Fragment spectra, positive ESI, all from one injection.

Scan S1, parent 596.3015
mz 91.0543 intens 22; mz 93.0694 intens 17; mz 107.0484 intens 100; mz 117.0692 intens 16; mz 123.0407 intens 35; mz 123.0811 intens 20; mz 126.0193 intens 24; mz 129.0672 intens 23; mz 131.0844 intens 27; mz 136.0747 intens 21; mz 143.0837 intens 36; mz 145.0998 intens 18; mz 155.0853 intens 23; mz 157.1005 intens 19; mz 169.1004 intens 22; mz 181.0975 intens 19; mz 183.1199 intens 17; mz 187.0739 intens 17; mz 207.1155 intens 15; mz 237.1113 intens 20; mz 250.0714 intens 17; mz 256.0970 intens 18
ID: By mass alone: 169.1004 C13H13+, 157.1005 C12H13+, 155.0853 C12H11+, 145.0998 C11H13+, 131.0844 C10H11+, 117.0692 C9H9+, 93.0694 C7H9+, 91.0543 C7H7+. Commonly read as 91.0543 (benzyl or tropylium), though other structures fit. RT = 4.9 min

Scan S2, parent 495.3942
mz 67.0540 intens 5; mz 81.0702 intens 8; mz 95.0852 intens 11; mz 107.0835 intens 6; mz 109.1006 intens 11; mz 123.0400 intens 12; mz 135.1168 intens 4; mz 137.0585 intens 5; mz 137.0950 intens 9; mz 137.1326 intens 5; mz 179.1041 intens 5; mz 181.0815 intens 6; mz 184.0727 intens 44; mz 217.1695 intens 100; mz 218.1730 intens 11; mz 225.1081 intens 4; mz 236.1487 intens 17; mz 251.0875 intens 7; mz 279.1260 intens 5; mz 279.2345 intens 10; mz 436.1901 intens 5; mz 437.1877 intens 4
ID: By mass alone: 137.1326 C10H17+, 109.1006 C8H13+, 95.0852 C7H11+, 81.0702 C6H9+, 67.0540 C5H7+. RT = 4.9 min

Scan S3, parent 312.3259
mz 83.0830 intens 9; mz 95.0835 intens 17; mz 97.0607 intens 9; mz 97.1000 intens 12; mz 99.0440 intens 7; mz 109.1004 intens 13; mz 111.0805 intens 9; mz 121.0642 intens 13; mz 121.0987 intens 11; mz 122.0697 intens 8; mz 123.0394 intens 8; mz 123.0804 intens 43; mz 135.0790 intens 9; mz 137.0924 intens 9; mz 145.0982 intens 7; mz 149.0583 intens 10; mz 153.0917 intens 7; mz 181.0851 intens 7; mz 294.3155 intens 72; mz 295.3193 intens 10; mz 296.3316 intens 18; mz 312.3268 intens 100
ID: The ion is C20H42NO+. RT = 5.2 min

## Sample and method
Species: Lectera capsici
Acquired on: impact HD
Study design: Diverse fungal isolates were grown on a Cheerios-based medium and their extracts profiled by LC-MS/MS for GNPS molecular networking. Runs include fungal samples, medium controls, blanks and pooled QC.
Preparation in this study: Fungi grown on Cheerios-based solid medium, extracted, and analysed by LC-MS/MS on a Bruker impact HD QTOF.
Material: fungal culture extract
Medium: Cheerios-based medium
Study: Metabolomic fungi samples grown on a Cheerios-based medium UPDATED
